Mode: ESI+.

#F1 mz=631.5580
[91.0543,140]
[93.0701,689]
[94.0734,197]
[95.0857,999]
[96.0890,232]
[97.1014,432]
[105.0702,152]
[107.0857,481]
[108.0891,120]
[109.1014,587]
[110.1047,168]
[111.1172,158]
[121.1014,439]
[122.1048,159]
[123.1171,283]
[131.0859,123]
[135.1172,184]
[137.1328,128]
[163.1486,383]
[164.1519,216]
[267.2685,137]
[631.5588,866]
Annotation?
Low-mass fragments fit 163.1486 C12H19+, 137.1328 C10H17+, 135.1172 C10H15+, 131.0859 C10H11+, 123.1171 C9H15+, 121.1014 C9H13+, 111.1172 C8H15+, 109.1014 C8H13+, 107.0857 C8H11+, 105.0702 C8H9+, 97.1014 C7H13+, 95.0857 C7H11+, 93.0701 C7H9+, 91.0543 C7H7+. Formula candidates: C43H71N2O+ (79% of fragment height). It comes off at 1086 s.

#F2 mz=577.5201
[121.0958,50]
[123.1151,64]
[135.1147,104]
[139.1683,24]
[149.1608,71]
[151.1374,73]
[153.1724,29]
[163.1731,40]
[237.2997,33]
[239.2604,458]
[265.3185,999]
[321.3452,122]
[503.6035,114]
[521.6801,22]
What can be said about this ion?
Ion formula C37H69O4+; adduct and structure open. This scan alone may not settle the call. Much of the strong signal is not assigned to this ion. It comes off at 1259 s.

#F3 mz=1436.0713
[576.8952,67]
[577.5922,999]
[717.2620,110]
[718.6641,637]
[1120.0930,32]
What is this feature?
Best ion formula, uncertain: C78H153N2O16P2+. Another ion of the same compound would help confirm this. Much of the strong signal is not assigned to this ion. It comes off at 1260 s.

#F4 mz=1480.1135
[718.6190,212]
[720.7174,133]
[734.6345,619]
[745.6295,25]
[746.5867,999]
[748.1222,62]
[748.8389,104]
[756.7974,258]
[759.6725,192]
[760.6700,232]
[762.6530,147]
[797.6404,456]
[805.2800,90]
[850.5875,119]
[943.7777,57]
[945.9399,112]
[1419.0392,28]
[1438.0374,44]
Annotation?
Best ion formula, uncertain: C84H157N2O14P2+. Another ion of the same compound would help confirm this. Much of the strong signal is not assigned to this ion. It comes off at 1325 s.

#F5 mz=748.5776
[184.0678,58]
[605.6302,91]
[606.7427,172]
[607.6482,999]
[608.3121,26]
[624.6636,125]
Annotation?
Best ion formula, uncertain: C41H81NO8P+. What was isolated is the M+2 isotope of that ion. It comes off at 1349 s.

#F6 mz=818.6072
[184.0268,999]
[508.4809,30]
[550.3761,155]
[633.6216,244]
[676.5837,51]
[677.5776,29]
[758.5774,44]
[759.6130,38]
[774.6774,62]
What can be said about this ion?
Best ion formula, uncertain: C48H85NO7P+. This scan alone may not settle the call. It comes off at 1273 s.

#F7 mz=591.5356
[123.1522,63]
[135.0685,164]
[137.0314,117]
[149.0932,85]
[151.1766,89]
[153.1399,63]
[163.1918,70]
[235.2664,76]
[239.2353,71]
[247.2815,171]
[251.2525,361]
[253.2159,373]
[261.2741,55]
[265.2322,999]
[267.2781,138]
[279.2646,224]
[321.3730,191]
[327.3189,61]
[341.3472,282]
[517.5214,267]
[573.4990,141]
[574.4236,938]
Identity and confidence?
Best ion formula, uncertain: C38H71O4+. Much of the strong signal is not assigned to this ion. It comes off at 1077 s.

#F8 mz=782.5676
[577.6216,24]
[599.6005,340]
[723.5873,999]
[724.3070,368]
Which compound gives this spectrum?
Best ion formula, uncertain: C42H82NNaO8P+. This scan alone may not settle the call. Much of the strong signal is not assigned to this ion. It comes off at 1229 s.

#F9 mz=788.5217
[120.9665,181]
[145.9982,29]
[164.0088,499] "C2H8NNaO4P+"
[184.0738,102]
[185.0777,21]
[186.0782,20]
[339.2905,51] "C21H39O3+"
[441.2382,22]
[463.2234,39]
[625.5210,243] "C41H69O4+"
[647.5029,999]
[665.5135,42]
[745.4800,294] "C41H71NaO8P+"
[788.5219,120] "C43H76NNaO8P+ precursor"
What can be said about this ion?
Best ion formula, uncertain: C43H76NNaO8P+. Class: Glycerophospholipids. It comes off at 1169 s.

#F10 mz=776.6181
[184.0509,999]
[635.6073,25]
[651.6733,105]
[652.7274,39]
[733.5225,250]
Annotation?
Ion formula C43H87NO8P+; adduct and structure open. This scan alone may not settle the call. It comes off at 1345 s.

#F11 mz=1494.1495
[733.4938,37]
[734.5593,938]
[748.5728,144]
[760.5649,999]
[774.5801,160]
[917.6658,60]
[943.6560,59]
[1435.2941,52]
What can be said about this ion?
Best ion formula, uncertain: C80H164N2NaO16P2+. Another ion of the same compound would help confirm this. Much of the strong signal is not assigned to this ion. It comes off at 1226 s.

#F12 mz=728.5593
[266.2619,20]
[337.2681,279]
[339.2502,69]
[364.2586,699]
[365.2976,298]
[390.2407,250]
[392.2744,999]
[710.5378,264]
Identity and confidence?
Best ion formula, uncertain: C41H79NO7P+. This scan alone may not settle the call. It comes off at 1336 s.

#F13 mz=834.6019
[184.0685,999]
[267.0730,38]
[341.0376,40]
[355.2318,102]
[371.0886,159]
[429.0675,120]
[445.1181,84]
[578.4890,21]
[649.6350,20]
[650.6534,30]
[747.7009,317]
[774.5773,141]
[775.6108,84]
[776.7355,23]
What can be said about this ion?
Ion formula C48H85NO8P+; adduct and structure open. Much of the strong signal is not assigned to this ion. It comes off at 1182 s.

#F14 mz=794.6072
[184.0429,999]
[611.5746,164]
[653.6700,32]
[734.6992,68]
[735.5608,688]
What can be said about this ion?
Best ion formula, uncertain: C46H85NO7P+. This scan alone may not settle the call. It comes off at 1212 s.

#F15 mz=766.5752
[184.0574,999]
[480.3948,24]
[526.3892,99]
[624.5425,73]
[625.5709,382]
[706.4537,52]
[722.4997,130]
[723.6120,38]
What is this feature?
Best ion formula, uncertain: C44H81NO7P+. This scan alone may not settle the call. It comes off at 1187 s.

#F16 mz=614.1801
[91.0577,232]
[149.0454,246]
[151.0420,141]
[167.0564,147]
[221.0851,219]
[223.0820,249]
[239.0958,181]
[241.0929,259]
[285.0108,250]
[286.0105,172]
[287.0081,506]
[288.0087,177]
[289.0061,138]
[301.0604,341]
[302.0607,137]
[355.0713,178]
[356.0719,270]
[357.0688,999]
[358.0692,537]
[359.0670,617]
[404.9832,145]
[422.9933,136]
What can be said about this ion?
Low-mass fragments fit 167.0564 C6H7N4O2+. It comes off at 1241 s.

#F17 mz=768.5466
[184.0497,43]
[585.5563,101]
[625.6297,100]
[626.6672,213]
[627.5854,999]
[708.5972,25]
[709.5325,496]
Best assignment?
Best ion formula, uncertain: C43H77NO8P+. What was isolated is the M+2 isotope of that ion. It comes off at 1168 s.

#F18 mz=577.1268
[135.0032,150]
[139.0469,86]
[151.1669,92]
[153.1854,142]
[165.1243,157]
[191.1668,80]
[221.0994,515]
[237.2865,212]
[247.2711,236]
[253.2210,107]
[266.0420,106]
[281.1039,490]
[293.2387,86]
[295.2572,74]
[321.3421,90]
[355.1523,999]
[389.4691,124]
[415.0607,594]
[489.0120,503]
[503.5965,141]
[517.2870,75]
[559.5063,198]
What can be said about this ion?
Low-mass fragments fit 165.1243 C6H17N2O3+. It comes off at 1243 s.

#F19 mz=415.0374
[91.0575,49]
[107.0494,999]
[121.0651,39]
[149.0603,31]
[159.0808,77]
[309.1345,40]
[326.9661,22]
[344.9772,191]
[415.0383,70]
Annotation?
Low-mass fragments fit 107.0494 C7H7O+. Formula candidates: C13H19O11S2+ (69% of fragment height). It comes off at 1139 s.

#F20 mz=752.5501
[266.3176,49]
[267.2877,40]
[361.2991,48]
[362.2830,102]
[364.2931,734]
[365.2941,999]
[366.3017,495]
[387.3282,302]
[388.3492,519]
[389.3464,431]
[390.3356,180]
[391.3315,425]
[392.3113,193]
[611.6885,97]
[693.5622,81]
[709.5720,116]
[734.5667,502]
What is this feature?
Best ion formula, uncertain: C43H77NO7P+. What was isolated is the M+2 isotope of that ion. It comes off at 1225 s.

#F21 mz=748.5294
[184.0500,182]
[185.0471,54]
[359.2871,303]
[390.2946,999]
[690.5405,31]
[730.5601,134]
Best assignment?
Best ion formula, uncertain: C43H75NO7P+. This scan alone may not settle the call. It comes off at 1152 s.

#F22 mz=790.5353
[95.0857,21]
[120.9663,307]
[145.9981,34]
[164.0087,532] "C2H8NNaO4P+"
[184.0737,281]
[185.0773,55]
[186.0782,46]
[203.1798,22]
[341.3055,135] "C21H41O3+"
[443.2542,42] "C21H41NaO6P+"
[461.2649,31]
[463.2226,64] "C23H37NaO6P+"
[627.5359,282] "C41H71O4+"
[649.5180,999] "C41H70NaO4+"
[667.5282,38]
[747.4946,118] "C41H73NaO8P+"
[790.5284,58] "C43H78NNaO8P+ precursor"
Annotation?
Best ion formula, uncertain: C43H78NNaO8P+. Class: Glycerophospholipids. This scan alone may not settle the call. It comes off at 1276 s.

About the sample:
Sample origin: Homo sapiens
Mass spectrometer: LTQ Orbitrap Velos
Preparation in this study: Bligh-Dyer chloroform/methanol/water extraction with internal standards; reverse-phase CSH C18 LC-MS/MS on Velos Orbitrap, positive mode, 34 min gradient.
Treatment: viral protein NSP1 plasmid
Material: cells
Time: 48 h
Strain: HEK293T
Title: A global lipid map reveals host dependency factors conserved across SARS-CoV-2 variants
